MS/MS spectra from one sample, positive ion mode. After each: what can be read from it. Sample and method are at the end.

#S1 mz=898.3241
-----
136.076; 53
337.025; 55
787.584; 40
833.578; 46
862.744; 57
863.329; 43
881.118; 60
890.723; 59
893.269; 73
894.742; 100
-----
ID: No confident formula. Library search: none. The spectrum may be mixed. Retention time: 8.5 min. Energy setting: 15.

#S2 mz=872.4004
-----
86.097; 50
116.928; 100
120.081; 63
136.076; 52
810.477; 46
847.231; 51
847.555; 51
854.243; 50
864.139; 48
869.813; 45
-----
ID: No confident formula. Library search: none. The spectrum may be mixed. Retention time: 8.5 min. Energy setting: 15.

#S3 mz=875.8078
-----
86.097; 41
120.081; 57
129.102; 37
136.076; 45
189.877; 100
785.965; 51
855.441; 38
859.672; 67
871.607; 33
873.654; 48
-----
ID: No confident formula. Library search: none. The spectrum may be mixed. Retention time: 8.3 min. Energy setting: 15.

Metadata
MS platform: Waters SYNAPT G2-S
